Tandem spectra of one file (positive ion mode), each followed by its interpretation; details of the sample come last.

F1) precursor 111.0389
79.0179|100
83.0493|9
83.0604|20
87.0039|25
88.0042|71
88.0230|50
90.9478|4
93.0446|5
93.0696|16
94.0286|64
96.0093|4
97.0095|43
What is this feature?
Unknown. RT 127 s.

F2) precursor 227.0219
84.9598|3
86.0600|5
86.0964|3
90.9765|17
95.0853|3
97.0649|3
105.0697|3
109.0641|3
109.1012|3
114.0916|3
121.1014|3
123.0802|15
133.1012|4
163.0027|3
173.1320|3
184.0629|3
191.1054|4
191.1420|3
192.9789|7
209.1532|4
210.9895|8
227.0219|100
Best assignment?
No confident match or formula. RT 128 s.

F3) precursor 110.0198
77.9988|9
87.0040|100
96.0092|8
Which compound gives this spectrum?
Probably not a sample metabolite as such: magnesium adduct ion, MgC2H4N3O+. A better scan would help confirm this. RT 132 s.

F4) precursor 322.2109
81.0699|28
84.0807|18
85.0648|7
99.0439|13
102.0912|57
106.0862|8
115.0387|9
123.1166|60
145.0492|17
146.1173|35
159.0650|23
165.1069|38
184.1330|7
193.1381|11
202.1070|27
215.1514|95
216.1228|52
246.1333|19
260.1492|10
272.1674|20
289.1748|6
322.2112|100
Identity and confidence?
Low-mass fragments fit 146.1173 C7H16NO2+, 123.1166 C9H15+, 115.0387 C5H7O3+, 106.0862 C4H12NO2+, 102.0912 C5H12NO+, 99.0439 C5H7O2+, 85.0648 C5H9O+, 84.0807 C5H10N+, 81.0699 C6H9+. Commonly read as 84.0807 (lysine or pipecolate immonium), though other structures fit. RT 135 s.

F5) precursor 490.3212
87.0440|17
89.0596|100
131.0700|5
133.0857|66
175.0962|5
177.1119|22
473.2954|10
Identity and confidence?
[M+NH4]+ of C21H44O11, probably COCCOCCOCCOCCOCCOCCOCCOCCOCCOCCO. Likely class: Organooxygen compounds. RT 137 s.
Ranked candidates for C21H44O11 [M+NH4]+: COCCOCCOCCOCCOCCOCCOCCOCCOCCOCCO, p=0.73; not listed, p=0.27
Peak formulas, by exact mass: 473.2954 = C21H45O11+ loss of NH3; 177.1119 = C8H17O4+; 175.0962 = C8H15O4+; 133.0857 = C6H13O3+; 131.0700 = C6H11O3+; 89.0596 = C4H9O2+; 87.0440 = C4H7O2+

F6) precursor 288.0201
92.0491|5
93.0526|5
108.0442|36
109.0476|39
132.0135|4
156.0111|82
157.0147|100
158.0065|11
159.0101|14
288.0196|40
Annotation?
[M+H]+ of C10H10ClN3O3S, probably Cc1onc(NS(=O)(=O)c2ccc(N)cc2)c1Cl. RT 137 s.
Ranked candidates for C10H10ClN3O3S [M+H]+: Cc1onc(NS(=O)(=O)c2ccc(N)cc2)c1Cl, p=0.73; not listed, p=0.27
Peak formulas, by exact mass: 288.0196 = C10H11ClN3O3S+ precursor; 159.0101 = C6H7O3S+; 156.0111 = C6H6NO2S+ (*S(=O)(=O)c1ccc(N)cc1); 108.0442 = C6H6NO+; 92.0491 = C6H6N+ (*c1ccc(N)cc1)

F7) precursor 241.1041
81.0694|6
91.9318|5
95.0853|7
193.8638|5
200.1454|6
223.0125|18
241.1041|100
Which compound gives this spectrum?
Best ion formula, uncertain: C10H18NaO5+. This ion alone may not settle the call. RT 139 s.

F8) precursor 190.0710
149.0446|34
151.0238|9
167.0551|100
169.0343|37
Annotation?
Reads as siloxane background ion. RT 140 s.

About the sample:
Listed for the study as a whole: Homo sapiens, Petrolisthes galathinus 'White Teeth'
Acquired on: Q Exactive
Method: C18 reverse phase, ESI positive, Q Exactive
Extract: methanol-water (1:1)
Study: phase2 1000 teeth
